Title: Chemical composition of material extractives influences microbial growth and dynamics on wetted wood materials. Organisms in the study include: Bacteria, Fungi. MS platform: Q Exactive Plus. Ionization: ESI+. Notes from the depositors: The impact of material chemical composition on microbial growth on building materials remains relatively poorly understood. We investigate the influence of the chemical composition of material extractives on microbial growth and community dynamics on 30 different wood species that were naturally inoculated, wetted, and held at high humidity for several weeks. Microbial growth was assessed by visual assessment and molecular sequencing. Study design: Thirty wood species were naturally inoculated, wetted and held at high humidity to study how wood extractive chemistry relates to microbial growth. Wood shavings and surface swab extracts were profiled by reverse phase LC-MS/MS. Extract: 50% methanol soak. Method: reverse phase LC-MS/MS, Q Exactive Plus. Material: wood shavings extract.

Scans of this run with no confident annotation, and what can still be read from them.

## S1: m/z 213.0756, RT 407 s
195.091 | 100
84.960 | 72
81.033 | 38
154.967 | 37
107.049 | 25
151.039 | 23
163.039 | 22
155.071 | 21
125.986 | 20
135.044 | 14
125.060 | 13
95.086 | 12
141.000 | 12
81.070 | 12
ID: Ion C10H13O5+, likely [M+H]+ of C10H12O5; structure open.

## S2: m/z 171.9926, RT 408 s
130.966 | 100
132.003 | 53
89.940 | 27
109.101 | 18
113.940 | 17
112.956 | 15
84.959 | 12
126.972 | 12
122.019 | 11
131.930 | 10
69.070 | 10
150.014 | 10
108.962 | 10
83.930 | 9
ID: Likely inorganic or metal-containing ion.

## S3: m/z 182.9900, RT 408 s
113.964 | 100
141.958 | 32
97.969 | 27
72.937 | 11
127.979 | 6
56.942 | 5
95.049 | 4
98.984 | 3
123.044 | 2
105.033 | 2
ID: Likely inorganic or metal-containing ion.

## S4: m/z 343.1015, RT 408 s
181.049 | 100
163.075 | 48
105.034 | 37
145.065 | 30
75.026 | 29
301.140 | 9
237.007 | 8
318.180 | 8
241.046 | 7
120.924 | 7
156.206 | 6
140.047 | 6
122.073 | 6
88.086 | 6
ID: Ion formula probably C15H19O9+.
Candidates for C15H20O10 [M+H-H2O]+, with the chance of each: 0.38 COc1cc(C(=O)OCC2OC(O)C(O)C(O)C2O)cc(OC)c1O; 0.62 other
Annotated peaks: 181.049 = C9H9O4+; 163.075 = C10H11O2+; 145.065 = C10H9O+; 105.034 = C7H5O+

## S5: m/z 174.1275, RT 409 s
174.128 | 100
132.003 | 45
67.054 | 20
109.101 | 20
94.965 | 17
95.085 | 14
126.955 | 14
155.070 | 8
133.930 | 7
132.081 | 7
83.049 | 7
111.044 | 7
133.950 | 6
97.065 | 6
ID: Ion formula probably C12H16N+. This scan alone may not settle the call.

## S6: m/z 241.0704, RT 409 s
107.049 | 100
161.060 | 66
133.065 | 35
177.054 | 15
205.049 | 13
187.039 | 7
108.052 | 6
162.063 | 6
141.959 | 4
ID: Tentatively Eucomic acid, O=C(O)CC(O)(Cc1ccc(O)cc1)C(=O)O (C11H12O6, [M+H]+).
Candidates for C11H12O6 [M+H]+, with the chance of each: 0.62 Eucomic acid, O=C(O)CC(O)(Cc1ccc(O)cc1)C(=O)O; 0.04 2-hydroxy-2-[2-(4-hydroxyphenyl)ethyl]propanedioic acid, O=C(O)C(O)(CCc1ccc(O)cc1)C(=O)O; 0.03 O=C(O)C(Cc1ccc(O)c(CO)c1)C(=O)O; 0.31 other
Annotated peaks: 205.049 = C11H9O4+ loss of 2 H2O; 187.039 = C11H7O3+ loss of 3 H2O; 177.054 = C10H9O3+ loss of CH2O2 + H2O; 161.060 = C10H9O2+ loss of CH4O4; 133.065 = C9H9O+; 107.049 = C7H7O+

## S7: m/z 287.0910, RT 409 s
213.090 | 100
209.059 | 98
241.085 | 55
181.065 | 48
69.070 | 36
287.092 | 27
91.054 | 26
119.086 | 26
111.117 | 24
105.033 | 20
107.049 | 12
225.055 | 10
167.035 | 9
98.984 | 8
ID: [M+H]+ of C16H14O5; a weak lead is 7-Hydroxy-6-methoxydihydroflavonol, COc1cc2c(cc1O)OC(c1ccccc1)C(O)C2=O or something close to it.
Annotated peaks: 287.092 = C16H15O5+ precursor; 241.085 = C15H13O3+ loss of CH2O2; 225.055 = C14H9O3+ loss of C2H6O2; 213.090 = C14H13O2+ loss of C2H2O3; 209.059 = C14H9O2+ loss of C2H6O3; 181.065 = C13H9O+; 167.035 = C8H7O4+; 119.086 = C9H11+; 107.049 = C7H7O+; 105.033 = C7H5O+; 91.054 = C7H7+; 69.070 = C5H9+

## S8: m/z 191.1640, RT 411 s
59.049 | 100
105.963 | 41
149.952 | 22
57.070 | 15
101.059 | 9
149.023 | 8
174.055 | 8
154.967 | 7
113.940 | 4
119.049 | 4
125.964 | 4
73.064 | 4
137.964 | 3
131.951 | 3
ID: Ion C10H23O3+, likely [M+H]+ of C10H22O3; structure open.
Candidates for C10H22O3 [M+H]+, with the chance of each: 0.18 1-(1-butoxypropan-2-yloxy)propan-2-ol, CCCCOCC(C)OCC(C)O; 0.05 2-(2-butoxypropoxy)propan-1-ol, CCCCOC(C)COC(C)CO; 0.77 other
Annotated peaks: 101.059 = C5H9O2+ loss of C5H14O; 59.049 = C3H7O+; 57.070 = C4H9+

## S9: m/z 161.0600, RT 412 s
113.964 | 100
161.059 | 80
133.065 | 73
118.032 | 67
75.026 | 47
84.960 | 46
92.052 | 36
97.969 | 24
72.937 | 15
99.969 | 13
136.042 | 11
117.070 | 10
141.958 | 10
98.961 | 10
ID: Ion formula probably C10H9O2+. Much of the strong signal is not assigned to this ion.

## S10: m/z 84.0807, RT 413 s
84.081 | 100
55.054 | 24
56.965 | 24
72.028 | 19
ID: Composition C5H10N+; not identified further.

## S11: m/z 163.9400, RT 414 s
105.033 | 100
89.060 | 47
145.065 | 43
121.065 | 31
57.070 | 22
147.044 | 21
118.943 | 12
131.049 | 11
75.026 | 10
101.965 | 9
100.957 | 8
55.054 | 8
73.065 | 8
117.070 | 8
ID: Likely inorganic or metal-containing ion.

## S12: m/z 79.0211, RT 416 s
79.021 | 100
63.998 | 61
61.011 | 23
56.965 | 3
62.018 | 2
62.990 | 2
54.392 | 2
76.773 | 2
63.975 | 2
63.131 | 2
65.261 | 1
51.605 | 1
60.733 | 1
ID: Composition C2H7OS+; not identified further.
Candidates for C2H6OS [M+H]+, with the chance of each: 0.15 Dimethyl sulfoxide, C[S+](C)[O-]; 0.07 2-Mercaptoethanol, OCCS; 0.04 methylsulfanyloxymethane, COSC; 0.04 C=S(C)O; 0.04 1-sulfanylethanol, CC(O)S; 0.66 other
Annotated peaks: 79.021 = C2H7OS+ precursor; 61.011 = C2H5S+ loss of H2O

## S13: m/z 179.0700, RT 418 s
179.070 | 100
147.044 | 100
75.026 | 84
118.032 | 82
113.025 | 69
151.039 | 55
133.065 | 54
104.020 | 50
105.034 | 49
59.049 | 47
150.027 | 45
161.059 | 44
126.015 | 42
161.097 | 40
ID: Ion C10H11O3+, likely [M+H]+ of C10H10O3; structure open.

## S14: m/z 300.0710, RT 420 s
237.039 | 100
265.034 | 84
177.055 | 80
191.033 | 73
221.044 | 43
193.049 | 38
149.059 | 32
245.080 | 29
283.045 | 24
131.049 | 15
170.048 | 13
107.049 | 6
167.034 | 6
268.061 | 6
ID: Ion formula probably C12H14NO8+.
Annotated peaks: 283.045 = C12H11O8+ loss of NH3; 265.034 = C12H9O7+ loss of H2O + NH3; 237.039 = C11H9O6+ loss of CH5NO2; 221.044 = C11H9O5+ loss of CH5NO3; 193.049 = C10H9O4+; 191.033 = C10H7O4+; 177.055 = C10H9O3+; 167.034 = C8H7O4+; 149.059 = C9H9O2+; 131.049 = C9H7O+; 107.049 = C7H7O+

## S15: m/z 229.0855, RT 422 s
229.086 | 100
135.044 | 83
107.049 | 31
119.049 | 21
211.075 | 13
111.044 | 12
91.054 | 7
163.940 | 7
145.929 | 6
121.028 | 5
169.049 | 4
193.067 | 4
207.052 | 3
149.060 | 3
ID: [M+H]+ of C14H12O3; a weak lead is O=C1C=C(C=Cc2ccc(O)cc2)C=C(O)C1 or something close to it. Likely class: Stilbenes.
Candidates for C14H12O3 [M+H]+, with the chance of each: 0.43 O=C1C=C(C=Cc2ccc(O)cc2)C=C(O)C1; 0.57 other
Annotated peaks: 229.086 = C14H13O3+ precursor; 211.075 = C14H11O2+ loss of H2O; 193.067 = C14H9O+ loss of 2 H2O; 135.044 = C8H7O2+ loss of C6H6O; 121.028 = C7H5O2+; 119.049 = C8H7O+; 111.044 = C6H7O2+; 107.049 = C7H7O+; 91.054 = C7H7+

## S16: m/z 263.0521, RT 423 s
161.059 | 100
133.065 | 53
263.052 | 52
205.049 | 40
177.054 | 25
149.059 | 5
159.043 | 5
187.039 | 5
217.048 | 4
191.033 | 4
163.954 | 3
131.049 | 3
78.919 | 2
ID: Ion C11H12NaO6+, likely [M+Na]+ of C11H12O6; structure open. This ion alone may not settle the call.
Annotated peaks: 263.052 = C11H12NaO6+ precursor; 217.048 = C10H10NaO4+ loss of CH2O2; 205.049 = C11H9O4+ loss of H3NaO2; 187.039 = C11H7O3+ loss of H5NaO3; 161.059 = C10H9O2+; 149.059 = C9H9O2+; 133.065 = C9H9O+

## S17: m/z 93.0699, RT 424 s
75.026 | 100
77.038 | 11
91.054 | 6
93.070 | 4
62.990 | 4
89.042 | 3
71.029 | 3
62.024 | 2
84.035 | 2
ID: Composition C7H9+; not identified further. Much of the strong signal is not assigned to this ion.

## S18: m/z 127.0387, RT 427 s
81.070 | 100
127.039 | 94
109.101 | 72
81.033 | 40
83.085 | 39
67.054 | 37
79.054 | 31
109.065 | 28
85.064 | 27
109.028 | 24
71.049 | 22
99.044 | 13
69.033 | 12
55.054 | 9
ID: Ion formula probably C6H7O3+.

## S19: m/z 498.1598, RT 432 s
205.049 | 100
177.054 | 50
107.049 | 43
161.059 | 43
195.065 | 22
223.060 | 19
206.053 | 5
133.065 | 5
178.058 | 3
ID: Ion formula probably C22H28NO12+. This ion alone may not settle the call.
Annotated peaks: 223.060 = C11H11O5+; 205.049 = C11H9O4+; 195.065 = C10H11O4+; 177.054 = C10H9O3+; 161.059 = C10H9O2+; 133.065 = C9H9O+; 107.049 = C7H7O+

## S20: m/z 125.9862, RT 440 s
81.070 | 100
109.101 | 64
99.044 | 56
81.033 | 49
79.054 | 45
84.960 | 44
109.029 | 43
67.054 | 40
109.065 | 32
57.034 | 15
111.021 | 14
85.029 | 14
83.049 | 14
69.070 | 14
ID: Likely calcium adduct ion: CaC3H4NO2+. This scan alone may not settle the call.

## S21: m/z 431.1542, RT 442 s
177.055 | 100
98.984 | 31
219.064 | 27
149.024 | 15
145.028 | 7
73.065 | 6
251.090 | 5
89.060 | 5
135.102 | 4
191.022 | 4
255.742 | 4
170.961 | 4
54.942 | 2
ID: Ion C19H27O11+, likely [M+H]+ of C19H26O11; structure open.
Candidates for C19H26O11 [M+H]+, with the chance of each: 0.24 Regaloside F, COc1cc(C=CC(=O)OCC(O)COC2OC(CO)C(O)C(O)C2O)ccc1O; 0.03 COc1cc(C=CC(=O)OCC(CO)OC2OC(CO)C(O)C(O)C2O)ccc1O; 0.73 other
Annotated peaks: 251.090 = C13H15O5+; 219.064 = C12H11O4+; 177.055 = C10H9O3+; 149.024 = C8H5O3+; 145.028 = C9H5O2+; 135.102 = C6H15O3+; 89.060 = C4H9O2+; 73.065 = C4H9O+

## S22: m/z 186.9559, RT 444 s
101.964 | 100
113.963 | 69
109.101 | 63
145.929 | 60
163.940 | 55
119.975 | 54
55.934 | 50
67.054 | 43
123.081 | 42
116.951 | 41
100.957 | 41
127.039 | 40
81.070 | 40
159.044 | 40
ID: Likely inorganic or metal-containing ion.

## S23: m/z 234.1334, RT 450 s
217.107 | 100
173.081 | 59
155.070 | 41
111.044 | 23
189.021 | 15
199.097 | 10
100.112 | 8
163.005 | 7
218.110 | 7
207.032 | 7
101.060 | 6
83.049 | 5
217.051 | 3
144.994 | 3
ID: [M+NH4]+ of C10H16O5, probably Lactone G (AA-DEG), O=C1CCCCC(=O)OCCOCCO1.
Candidates for C10H16O5 [M+NH4]+, with the chance of each: 0.83 Lactone G (AA-DEG), O=C1CCCCC(=O)OCCOCCO1; 0.17 other
Annotated peaks: 217.107 = C10H17O5+ loss of NH3; 199.097 = C10H15O4+ loss of H2O + NH3; 173.081 = C8H13O4+ loss of C2H7NO; 155.070 = C8H11O3+ loss of C2H9NO2; 111.044 = C6H7O2+; 101.060 = C5H9O2+; 83.049 = C5H7O+

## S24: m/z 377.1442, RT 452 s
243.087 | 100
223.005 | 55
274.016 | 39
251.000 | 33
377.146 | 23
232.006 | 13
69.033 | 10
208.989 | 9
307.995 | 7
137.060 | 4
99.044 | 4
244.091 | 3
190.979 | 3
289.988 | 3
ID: [M+H]+ of C17H20N4O6, probably Riboflavin, Cc1cc2nc3c(=O)[nH]c(=O)nc-3n(CC(O)C(O)C(O)CO)c2cc1C. Much of the strong signal is not assigned to this ion.

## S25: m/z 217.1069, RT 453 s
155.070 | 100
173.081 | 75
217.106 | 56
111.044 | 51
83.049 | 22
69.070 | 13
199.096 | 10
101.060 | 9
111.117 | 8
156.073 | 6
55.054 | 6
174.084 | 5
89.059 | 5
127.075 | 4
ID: Tentatively Lactone G (AA-DEG), O=C1CCCCC(=O)OCCOCCO1 (C10H16O5, [M+H]+).
Candidates, with the chance of each: 0.66 Lactone G (AA-DEG), O=C1CCCCC(=O)OCCOCCO1 as [M+H]+; 0.07 bis(2-hydroxyethyl) hexanedioate, O=C(CCCCC(=O)OCCO)OCCO as [M+H-H2O]+; 0.06 6-[2-(2-hydroxyethoxy)ethoxy]-6-oxohexanoic acid, O=C(O)CCCCC(=O)OCCOCCO as [M+H-H2O]+; 0.21 other
Annotated peaks: 217.106 = C10H17O5+ precursor; 199.096 = C10H15O4+ loss of H2O; 173.081 = C8H13O4+ loss of C2H4O; 155.070 = C8H11O3+ loss of C2H6O2; 111.117 = C8H15+; 111.044 = C6H7O2+; 101.060 = C5H9O2+; 89.059 = C4H9O2+; 83.049 = C5H7O+; 69.070 = C5H9+; 55.054 = C4H7+

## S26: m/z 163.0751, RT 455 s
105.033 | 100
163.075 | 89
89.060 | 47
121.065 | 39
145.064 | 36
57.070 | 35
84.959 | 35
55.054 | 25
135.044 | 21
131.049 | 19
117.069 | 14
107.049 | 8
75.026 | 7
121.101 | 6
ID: Ion C10H11O2+, likely [M+H]+ of C10H10O2; structure open.
Candidates for C10H10O2 [M+H]+, with the chance of each: 0.34 Benzoylacetone, CC(=O)CC(=O)c1ccccc1; 0.66 other
Annotated peaks: 163.075 = C10H11O2+ precursor; 145.064 = C10H9O+ loss of H2O; 135.044 = C8H7O2+ loss of C2H4; 131.049 = C9H7O+ loss of CH4O; 121.065 = C8H9O+ loss of C2H2O; 117.069 = C9H9+ loss of CH2O2; 107.049 = C7H7O+ loss of C3H4O; 105.033 = C7H5O+ loss of C3H6O; 55.054 = C4H7+

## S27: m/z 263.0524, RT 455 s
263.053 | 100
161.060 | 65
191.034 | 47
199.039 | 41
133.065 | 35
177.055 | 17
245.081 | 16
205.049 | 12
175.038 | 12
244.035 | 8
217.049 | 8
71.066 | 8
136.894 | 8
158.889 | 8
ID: Ion C11H12NaO6+, likely [M+Na]+ of C11H12O6; structure open. This ion alone may not settle the call.
Annotated peaks: 263.053 = C11H12NaO6+ precursor; 217.049 = C10H10NaO4+ loss of CH2O2; 191.034 = C10H7O4+ loss of CH5NaO2; 177.055 = C10H9O3+ loss of CH3NaO3; 161.060 = C10H9O2+; 133.065 = C9H9O+

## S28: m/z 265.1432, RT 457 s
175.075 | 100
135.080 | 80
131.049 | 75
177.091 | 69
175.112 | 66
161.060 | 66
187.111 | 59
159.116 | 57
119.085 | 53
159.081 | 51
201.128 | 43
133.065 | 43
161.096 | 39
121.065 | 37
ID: [M+H]+ of C15H20O4; a weak lead is Burrodin, C=C1C(=O)OC2CC(C)C3C(O)CC(=O)C3(C)CC12 or something close to it. Likely class: Prenol lipids.
Candidates for C15H20O4 [M+H]+, with the chance of each: 0.50 Burrodin, C=C1C(=O)OC2CC(C)C3C(O)CC(=O)C3(C)CC12; 0.50 other
Annotated peaks: 201.128 = C14H17O+ loss of CH2O2 + H2O; 187.111 = C13H15O+ loss of C2H6O3; 177.091 = C11H13O2+ loss of C4H8O2; 175.112 = C12H15O+ loss of C3H6O3; 175.075 = C11H11O2+ loss of C4H10O2; 161.096 = C11H13O+; 161.060 = C10H9O2+; 159.116 = C12H15+; 159.081 = C11H11O+; 135.080 = C9H11O+; 133.065 = C9H9O+; 131.049 = C9H7O+; 121.065 = C8H9O+; 119.085 = C9H11+

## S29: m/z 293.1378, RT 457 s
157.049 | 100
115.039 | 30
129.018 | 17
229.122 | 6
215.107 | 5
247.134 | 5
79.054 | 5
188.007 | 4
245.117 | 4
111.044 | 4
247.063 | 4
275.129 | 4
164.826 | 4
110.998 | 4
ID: Ion formula probably C16H21O5+.
Annotated peaks: 275.129 = C16H19O4+ loss of H2O; 247.134 = C15H19O3+ loss of CH2O2; 245.117 = C15H17O3+ loss of CH4O2; 229.122 = C15H17O2+ loss of CH2O2 + H2O; 215.107 = C14H15O2+ loss of C2H6O3; 157.049 = C7H9O4+; 129.018 = C5H5O4+; 115.039 = C5H7O3+; 111.044 = C6H7O2+; 79.054 = C6H7+
